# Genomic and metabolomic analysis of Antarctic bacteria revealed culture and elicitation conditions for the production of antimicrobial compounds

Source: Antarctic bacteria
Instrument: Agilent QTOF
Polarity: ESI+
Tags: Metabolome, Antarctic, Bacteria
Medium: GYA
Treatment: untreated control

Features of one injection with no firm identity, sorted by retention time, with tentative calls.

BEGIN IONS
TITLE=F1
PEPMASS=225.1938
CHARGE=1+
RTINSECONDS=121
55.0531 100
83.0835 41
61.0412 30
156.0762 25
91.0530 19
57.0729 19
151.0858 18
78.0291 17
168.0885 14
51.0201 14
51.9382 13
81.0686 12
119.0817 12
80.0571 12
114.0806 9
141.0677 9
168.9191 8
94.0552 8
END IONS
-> [M+H]+ of C13H24N2O; best candidate, uncertain: Dicyclohexylurea, O=C(NC1CCCCC1)NC1CCCCC1. Much of the strong signal is not assigned to this ion.

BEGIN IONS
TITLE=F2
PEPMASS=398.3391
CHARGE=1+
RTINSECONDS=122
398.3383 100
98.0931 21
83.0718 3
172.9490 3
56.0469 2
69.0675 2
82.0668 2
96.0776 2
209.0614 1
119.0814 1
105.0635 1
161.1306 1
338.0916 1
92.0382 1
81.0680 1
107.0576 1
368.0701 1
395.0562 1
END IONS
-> Ion C27H44NO+, likely [M+H]+ of C27H43NO; structure open.

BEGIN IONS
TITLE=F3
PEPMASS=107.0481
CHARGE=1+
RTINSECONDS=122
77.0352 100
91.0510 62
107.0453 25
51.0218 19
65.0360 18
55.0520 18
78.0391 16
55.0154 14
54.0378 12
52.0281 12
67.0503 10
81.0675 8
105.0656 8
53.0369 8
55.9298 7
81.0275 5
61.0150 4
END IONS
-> Composition C7H7O+; not identified further. This scan alone may not settle the call. Much of the strong signal is not assigned to this ion.

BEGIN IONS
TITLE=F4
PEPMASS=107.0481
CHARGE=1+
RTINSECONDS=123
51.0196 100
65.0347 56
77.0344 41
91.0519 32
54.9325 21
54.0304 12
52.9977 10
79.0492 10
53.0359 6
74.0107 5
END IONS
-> Composition C7H7O+; not identified further. This scan alone may not settle the call. Much of the strong signal is not assigned to this ion.

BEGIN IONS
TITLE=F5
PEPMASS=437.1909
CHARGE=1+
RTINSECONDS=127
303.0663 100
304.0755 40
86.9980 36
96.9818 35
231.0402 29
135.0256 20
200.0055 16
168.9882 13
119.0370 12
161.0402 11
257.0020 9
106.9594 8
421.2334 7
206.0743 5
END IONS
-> Best ion formula, uncertain: C24H30NaO6+. Another ion of the same compound would help confirm this.

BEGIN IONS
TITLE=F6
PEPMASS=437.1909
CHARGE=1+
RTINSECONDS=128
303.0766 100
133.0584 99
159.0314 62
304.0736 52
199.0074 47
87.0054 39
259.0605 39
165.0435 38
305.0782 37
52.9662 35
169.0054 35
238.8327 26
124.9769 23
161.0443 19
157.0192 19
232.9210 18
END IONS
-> Best ion formula, uncertain: C24H30NaO6+. Another ion of the same compound would help confirm this.

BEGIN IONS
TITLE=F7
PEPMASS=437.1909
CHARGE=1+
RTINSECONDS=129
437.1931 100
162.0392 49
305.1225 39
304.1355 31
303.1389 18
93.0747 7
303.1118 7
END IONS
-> Best ion formula, uncertain: C24H30NaO6+. Another ion of the same compound would help confirm this.

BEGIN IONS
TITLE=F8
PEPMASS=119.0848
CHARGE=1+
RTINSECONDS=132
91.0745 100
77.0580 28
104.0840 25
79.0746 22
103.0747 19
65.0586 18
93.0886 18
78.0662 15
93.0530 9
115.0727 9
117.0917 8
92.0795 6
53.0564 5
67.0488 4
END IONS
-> Composition C9H11+; not identified further. This scan alone may not settle the call. Much of the strong signal is not assigned to this ion.
